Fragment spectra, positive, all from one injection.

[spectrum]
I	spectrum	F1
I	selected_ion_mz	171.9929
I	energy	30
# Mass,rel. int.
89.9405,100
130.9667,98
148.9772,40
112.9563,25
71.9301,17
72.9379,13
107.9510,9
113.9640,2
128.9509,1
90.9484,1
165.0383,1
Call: Reads as inorganic or metal-containing ion. tR 16.0 min.

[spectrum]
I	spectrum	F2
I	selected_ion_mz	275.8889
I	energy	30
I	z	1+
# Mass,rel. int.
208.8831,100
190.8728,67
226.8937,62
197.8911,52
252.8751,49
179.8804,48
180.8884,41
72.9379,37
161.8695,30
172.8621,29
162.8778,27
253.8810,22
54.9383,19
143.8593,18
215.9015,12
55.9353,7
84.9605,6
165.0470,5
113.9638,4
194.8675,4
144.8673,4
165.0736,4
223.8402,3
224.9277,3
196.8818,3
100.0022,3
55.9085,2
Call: Reads as inorganic or metal-containing ion. tR 16.0 min.

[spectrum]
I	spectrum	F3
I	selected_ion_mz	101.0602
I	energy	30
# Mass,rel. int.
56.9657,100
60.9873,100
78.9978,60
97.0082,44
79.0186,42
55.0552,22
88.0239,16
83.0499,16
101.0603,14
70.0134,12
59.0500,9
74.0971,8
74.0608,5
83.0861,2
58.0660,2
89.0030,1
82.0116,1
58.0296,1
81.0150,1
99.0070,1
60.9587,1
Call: Neutral losses: H2O to 83.0499, CH2O2 to 55.0552. Ion C5H9O2+, likely [M+H]+ of C5H8O2; structure open. Some main peaks are unassigned, so the spectrum may be mixed. tR 16.0 min.

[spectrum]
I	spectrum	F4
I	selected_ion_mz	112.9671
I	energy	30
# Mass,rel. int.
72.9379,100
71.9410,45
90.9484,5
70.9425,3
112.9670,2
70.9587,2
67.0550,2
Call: Reads as inorganic or metal-containing ion. tR 16.0 min.

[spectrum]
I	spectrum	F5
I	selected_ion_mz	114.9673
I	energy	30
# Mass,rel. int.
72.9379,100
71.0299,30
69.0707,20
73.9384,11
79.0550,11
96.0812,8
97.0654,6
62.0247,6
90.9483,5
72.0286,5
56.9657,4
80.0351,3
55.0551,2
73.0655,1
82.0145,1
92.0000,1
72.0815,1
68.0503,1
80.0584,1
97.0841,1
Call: Unassigned. The spectrum may be mixed. tR 15.9 min.

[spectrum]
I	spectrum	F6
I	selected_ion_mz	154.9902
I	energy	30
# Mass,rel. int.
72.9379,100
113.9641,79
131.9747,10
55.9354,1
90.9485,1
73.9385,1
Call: Reads as inorganic or metal-containing ion. tR 15.9 min.

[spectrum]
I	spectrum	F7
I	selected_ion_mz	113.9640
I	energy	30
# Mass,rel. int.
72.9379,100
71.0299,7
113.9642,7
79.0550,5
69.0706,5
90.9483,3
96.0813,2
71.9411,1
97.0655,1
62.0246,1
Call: Unknown. tR 15.9 min.

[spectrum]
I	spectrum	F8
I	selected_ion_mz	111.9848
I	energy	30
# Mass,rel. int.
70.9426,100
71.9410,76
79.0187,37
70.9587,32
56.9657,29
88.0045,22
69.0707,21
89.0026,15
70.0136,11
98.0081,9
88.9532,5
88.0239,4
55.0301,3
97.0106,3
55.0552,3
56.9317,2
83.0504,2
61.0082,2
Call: Unassigned. The spectrum may be mixed. tR 15.9 min.

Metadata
Source: Homo sapiens
Mass spectrometer: Thermo Q Exactive Orbitrap
This injection: method: positive mode, reversed phase; time: 24 h; strain: 5637 bladder cancer cell line; material: cultured cells; treatment: Hypoxia plus glucose restriction; chromatography: Reversed phase; Acquity UPLC HSS T3 (150 x 2.1mm,1.8um)
Project: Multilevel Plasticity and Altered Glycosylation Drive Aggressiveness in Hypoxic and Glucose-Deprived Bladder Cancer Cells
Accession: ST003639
